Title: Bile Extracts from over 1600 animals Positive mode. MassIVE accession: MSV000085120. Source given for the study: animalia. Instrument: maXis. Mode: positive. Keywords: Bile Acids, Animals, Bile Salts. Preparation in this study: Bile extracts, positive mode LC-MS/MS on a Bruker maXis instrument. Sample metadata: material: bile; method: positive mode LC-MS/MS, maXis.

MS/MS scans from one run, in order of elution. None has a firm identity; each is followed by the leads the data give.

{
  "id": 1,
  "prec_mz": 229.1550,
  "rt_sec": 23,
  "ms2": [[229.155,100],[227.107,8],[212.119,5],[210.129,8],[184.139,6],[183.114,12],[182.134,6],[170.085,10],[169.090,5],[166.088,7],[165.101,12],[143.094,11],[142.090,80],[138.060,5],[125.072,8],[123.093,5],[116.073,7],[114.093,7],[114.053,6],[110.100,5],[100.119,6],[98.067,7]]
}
The ion is C11H21N2O3+. This scan alone may not settle the call.

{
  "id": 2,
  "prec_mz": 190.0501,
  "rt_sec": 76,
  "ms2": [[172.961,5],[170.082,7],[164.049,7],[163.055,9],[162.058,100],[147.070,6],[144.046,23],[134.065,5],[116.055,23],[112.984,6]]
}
Ion formula probably C10H8NO3+. This scan alone may not settle the call.

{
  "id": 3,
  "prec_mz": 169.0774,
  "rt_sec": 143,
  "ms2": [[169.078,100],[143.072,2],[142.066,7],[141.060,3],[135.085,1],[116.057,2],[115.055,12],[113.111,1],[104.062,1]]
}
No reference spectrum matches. No formula scored well. Fragments with one fitting formula: 142.066 C10H8N+, 115.055 C9H7+.

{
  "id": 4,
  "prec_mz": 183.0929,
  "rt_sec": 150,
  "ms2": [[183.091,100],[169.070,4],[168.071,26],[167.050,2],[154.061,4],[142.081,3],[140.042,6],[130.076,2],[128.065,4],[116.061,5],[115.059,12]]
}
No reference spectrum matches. Candidate ion formulas, none certain: C9H15N2S+, score 0.16.

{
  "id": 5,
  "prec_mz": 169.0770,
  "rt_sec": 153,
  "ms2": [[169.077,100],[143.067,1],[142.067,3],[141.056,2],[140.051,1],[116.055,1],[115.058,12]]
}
The ion is C11H9N2+. This scan alone may not settle the call.

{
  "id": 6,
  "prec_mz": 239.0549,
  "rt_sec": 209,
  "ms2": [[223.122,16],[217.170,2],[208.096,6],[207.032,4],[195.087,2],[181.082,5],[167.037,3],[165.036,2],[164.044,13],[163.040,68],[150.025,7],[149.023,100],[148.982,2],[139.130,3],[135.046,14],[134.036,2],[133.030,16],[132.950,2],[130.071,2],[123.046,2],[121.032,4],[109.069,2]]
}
C11H11O6+; most likely C11H10O6 as [M+H]+. No structure assigned.

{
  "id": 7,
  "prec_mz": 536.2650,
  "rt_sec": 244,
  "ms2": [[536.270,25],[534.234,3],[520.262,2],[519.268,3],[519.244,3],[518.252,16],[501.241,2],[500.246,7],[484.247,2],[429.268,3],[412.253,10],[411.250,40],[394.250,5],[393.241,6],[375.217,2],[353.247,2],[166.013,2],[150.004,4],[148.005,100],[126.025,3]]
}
Tentatively CC(CCC(=O)NCCS(=O)(=O)O)C1CCC2C3C(O)CC4CC(O)CCC4(C)C3CC(=O)C12C or a related isomer (C26H43NO7S, [M+Na]+). Class: Steroids and steroid derivatives. (p = 0.61).
Assigned peaks: 148.005 C4H6NO3S+; 150.004 C3H4NO6+; 518.252 C26H41NNaO6S+ (H2O lost); 536.270 precursor

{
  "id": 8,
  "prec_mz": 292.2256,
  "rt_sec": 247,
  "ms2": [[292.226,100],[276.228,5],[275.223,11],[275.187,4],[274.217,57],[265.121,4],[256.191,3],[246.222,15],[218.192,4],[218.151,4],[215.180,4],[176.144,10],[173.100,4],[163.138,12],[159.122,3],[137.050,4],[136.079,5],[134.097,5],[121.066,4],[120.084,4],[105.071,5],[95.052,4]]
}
C18H30NO2+; most likely C18H29NO2 as [M+H]+. No structure assigned. (p = 0.87).
Assigned peaks: 105.071 C8H9+; 121.066 C8H9O+; 134.097 C9H12N+; 176.144 C12H18N+; 215.180 C16H23+ (C2H7NO2 lost); 218.192 C15H24N+ (C3H6O2 lost); 246.222 C17H28N+ (CH2O2 lost); 274.217 C18H28NO+ (H2O lost); 292.226 precursor

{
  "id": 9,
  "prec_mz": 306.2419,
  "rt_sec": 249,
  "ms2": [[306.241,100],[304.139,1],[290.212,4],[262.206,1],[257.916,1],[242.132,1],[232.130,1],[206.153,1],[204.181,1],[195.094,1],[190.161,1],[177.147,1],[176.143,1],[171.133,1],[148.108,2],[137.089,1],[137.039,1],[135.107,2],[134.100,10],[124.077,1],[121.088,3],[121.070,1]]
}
Ion formula probably C19H32NO2+.

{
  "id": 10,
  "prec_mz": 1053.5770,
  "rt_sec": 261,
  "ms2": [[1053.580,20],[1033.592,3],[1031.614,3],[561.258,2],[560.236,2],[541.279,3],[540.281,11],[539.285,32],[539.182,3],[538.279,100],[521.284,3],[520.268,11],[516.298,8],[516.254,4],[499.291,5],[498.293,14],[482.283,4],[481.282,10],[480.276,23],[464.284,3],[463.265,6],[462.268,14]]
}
The ion is C52H90N2NaO14S2+. Some main peaks are unassigned, so the spectrum may be mixed.

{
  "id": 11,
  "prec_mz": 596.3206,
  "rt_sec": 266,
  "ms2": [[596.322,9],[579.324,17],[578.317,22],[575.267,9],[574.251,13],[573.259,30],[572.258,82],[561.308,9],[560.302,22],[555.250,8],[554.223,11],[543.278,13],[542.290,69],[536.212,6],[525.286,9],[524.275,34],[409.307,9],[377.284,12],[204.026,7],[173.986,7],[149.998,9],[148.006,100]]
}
C29H51NNaO8S+; most likely C29H51NO8S as [M+Na]+. No structure assigned. (p = 0.72).
Assigned peaks: 148.006 C4H6NO3S+; 149.998 C5H5NNaOS+; 173.986 C5H4NO4S+; 204.026 C8H7NNaO4+; 596.322 precursor

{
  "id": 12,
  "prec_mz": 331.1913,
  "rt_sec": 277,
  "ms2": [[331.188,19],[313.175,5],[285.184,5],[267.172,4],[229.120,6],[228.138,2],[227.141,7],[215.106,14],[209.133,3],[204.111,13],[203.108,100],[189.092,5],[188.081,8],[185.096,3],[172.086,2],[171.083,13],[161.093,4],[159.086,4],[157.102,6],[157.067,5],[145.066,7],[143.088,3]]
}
Tentatively 15-Hydroxy-7-oxodehydroabietic acid, CC(C)(O)c1ccc2c(c1)C(=O)CC1C(C)(C(=O)O)CCCC21C or a related isomer (C20H26O4, [M+H]+). (p = 0.55).
Assigned peaks: 157.102 C12H13+; 189.092 C12H13O2+; 203.108 C13H15O2+; 215.106 C14H15O2+; 229.120 C15H17O2+; 267.172 C19H23O+ (CH2O2 + H2O lost); 285.184 C19H25O2+ (CH2O2 lost); 331.188 precursor
Ranked candidates for C20H26O4 [M+H]+: 15-Hydroxy-7-oxodehydroabietic acid, CC(C)(O)c1ccc2c(c1)C(=O)CC1C(C)(C(=O)O)CCCC21C (39%); not listed (61%)

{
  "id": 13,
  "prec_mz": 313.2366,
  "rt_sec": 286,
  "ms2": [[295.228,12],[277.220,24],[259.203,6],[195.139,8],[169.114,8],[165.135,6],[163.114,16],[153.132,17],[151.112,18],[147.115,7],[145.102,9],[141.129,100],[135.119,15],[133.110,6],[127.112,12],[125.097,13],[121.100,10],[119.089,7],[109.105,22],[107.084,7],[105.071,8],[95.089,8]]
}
Ion formula probably C18H33O4+. Some main peaks are unassigned, so the spectrum may be mixed.

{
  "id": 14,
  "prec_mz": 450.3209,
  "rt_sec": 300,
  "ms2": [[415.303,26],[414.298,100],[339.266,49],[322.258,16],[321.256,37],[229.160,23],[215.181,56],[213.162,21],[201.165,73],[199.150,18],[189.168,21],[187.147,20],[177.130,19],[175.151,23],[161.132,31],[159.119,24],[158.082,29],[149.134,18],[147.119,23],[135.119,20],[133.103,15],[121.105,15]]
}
[M+H]+ of C26H43NO5, probably Glycoursodeoxycholic acid, CC(CCC(=O)NCC(=O)O)C1CCC2C3C(O)CC4CC(O)CCC4(C)C3CCC12C. Class: Steroids and steroid derivatives. (p = 0.82).
Assigned peaks: 149.134 C11H17+; 158.082 C7H12NO3+ (*C(C)CCC(=O)NCC(=O)O); 161.132 C12H17+; 187.147 C14H19+; 199.150 C15H19+; 213.162 C16H21+; 215.181 C16H23+; 229.160 C16H21O+; 321.256 C24H33+; 339.266 C24H35O+; 414.298 C26H40NO3+ (2 H2O lost)
Ranked candidates for C26H43NO5 [M+H]+: Glycoursodeoxycholic acid, CC(CCC(=O)NCC(=O)O)C1CCC2C3C(O)CC4CC(O)CCC4(C)C3CCC12C (82%); glycodeoxycholic acid, CC(CCC(=O)NCC(=O)O)C1CCC2C3CCC4CC(O)CCC4(C)C3CC(O)C12C (3%); not listed (15%)

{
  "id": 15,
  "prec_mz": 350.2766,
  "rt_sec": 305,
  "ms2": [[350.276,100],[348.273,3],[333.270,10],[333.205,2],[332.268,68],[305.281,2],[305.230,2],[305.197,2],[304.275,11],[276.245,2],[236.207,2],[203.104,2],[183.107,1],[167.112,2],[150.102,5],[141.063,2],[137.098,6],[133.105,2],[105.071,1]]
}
C20H36N3O2+; most likely C20H35N3O2 as [M+H]+. No structure assigned. (p = 0.87).
Assigned peaks: 150.102 C8H12N3+; 304.275 C19H34N3+ (CH2O2 lost); 332.268 C20H34N3O+ (H2O lost)

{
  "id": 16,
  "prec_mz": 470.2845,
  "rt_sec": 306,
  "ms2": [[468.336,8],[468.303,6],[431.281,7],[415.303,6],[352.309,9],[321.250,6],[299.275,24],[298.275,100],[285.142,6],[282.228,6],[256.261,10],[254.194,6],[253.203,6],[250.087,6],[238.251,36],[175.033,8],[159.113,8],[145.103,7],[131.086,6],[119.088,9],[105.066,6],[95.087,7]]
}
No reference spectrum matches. No formula scored well. Fragments with one fitting formula: 131.086 C10H11+.

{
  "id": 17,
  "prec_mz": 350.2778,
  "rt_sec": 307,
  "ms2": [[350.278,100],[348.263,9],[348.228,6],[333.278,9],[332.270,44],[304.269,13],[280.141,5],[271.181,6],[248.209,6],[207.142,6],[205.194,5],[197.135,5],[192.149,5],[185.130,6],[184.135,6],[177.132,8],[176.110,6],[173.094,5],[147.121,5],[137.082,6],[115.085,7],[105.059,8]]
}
The ion is C20H36N3O2+. This scan alone may not settle the call.

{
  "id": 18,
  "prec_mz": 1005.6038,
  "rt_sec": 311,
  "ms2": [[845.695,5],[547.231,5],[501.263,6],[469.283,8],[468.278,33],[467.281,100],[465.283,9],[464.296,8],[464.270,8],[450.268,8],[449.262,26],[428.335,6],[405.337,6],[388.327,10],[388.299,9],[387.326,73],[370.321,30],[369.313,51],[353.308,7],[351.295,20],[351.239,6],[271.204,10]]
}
Ion formula probably C52H93O14S2+. Another ion of the same compound would help confirm this. (p = 0.75).
Assigned peaks: 271.204 C19H27O+; 369.313 C26H41O+

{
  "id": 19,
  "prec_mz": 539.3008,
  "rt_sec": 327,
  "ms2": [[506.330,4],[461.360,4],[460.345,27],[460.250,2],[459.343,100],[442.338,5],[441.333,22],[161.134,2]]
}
C27H48NaO7S+; most likely C27H48O7S as [M+Na]+. No structure assigned. Class: Steroids and steroid derivatives. (p = 0.85).
Assigned peaks: 441.333 C27H46NaO3+ (H2O4S lost); 459.343 C27H48NaO4+ (SO3 lost)

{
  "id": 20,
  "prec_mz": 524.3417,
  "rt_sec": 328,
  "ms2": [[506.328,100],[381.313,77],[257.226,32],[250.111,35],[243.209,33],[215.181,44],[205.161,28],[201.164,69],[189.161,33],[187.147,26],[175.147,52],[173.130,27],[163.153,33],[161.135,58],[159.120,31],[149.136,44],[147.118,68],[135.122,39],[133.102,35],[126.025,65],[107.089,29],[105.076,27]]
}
Tentatively 3alpha,7alpha-dihydroxy-5beta-cholestan-26-oyl taurine, CC(CCCC(C)C1CCC2C3C(O)CC4CC(O)CCC4(C)C3CCC12C)C(=O)NCCS(=O)(=O)O or a related isomer (C29H51NO6S, [M+H-H2O]+). Class: Steroids and steroid derivatives. (p = 0.51).
Assigned peaks: 159.120 C9H19S+; 161.135 C9H21S+; 175.147 C13H19+; 187.147 C14H19+; 201.164 C15H21+; 205.161 C11H25OS+; 243.209 C18H27+; 250.111 C10H20NO4S+; 257.226 C19H29+; 381.313 C27H41O+; 506.328 C29H48NO4S+ (H2O lost)
Ranked candidates for C29H51NO6S [M+H-H2O]+: 3alpha,7alpha-dihydroxy-5beta-cholestan-26-oyl taurine, CC(CCCC(C)C1CCC2C3C(O)CC4CC(O)CCC4(C)C3CCC12C)C(=O)NCCS(=O)(=O)O (41%); not listed (59%)

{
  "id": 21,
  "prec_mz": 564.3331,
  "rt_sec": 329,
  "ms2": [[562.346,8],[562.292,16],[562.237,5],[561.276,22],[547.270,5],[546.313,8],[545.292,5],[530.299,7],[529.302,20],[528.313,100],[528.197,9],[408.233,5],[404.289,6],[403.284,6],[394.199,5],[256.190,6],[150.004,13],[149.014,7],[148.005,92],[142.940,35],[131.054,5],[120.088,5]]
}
C29H51NNaO6S+; most likely C29H51NO6S as [M+Na]+. No structure assigned. (p = 0.85).
Assigned peaks: 142.940 C2NaO4S+; 148.005 C4H6NO3S+; 150.004 C3H4NO6+; 256.190 C14H26NO3+; 394.199 C19H33NNaO4S+
Ranked candidates for C29H51NO6S [M+Na]+: 3alpha,7alpha-dihydroxy-5beta-cholestan-26-oyl taurine, CC(CCCC(C)C1CCC2C3C(O)CC4CC(O)CCC4(C)C3CCC12C)C(=O)NCCS(=O)(=O)O (30%); CC(C)OC1CCC2(C)C(C1)CC(O)C1C2CCC2(C)C(C(C)CCC(=O)NCCS(=O)(=O)O)CCC12 (8%); CC(C)OC1CC2CC(O)CCC2(C)C2CCC3(C)C(C(C)CCC(=O)NCCS(=O)(=O)O)CCC3C12 (7%); not listed (55%)

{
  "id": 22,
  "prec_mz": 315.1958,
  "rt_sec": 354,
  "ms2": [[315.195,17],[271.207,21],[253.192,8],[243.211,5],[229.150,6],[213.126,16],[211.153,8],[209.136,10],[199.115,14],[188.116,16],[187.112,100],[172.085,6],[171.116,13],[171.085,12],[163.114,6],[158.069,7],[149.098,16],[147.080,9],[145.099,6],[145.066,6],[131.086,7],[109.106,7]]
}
Tentatively CC(C)c1ccc2c(c1)C(=O)CC1C(C)(C(=O)O)CCCC21C (C20H26O3, [M+H]+). Class: Prenol lipids. This scan alone may not settle the call. (p = 0.58).
Assigned peaks: 131.086 C10H11+; 145.066 C10H9O+; 147.080 C10H11O+; 171.116 C13H15+; 187.112 C13H15O+; 213.126 C15H17O+; 243.211 C18H27+ (C2O3 lost); 253.192 C19H25+ (CH2O3 lost); 271.207 C19H27O+ (CO2 lost); 315.195 precursor
Ranked candidates for C20H26O3 [M+H]+: CC(C)c1ccc2c(c1)C(=O)CC1C(C)(C(=O)O)CCCC21C (58%); CC(C)c1ccc2c(c1)C(=O)CC1C(C)(C)CCCC21C(=O)O (5%); CC(C)c1ccc2c(c1)C(=O)CC1C(C)(OC=O)CCCC21C (4%); CC(C)c1ccc2c(c1)CC(=O)C1C(C)(C(=O)O)CCCC21C (4%); CC(C)c1ccc2c(c1)C(=O)CC1(C)C(C(=O)O)CCCC21C (3%); not listed (26%)
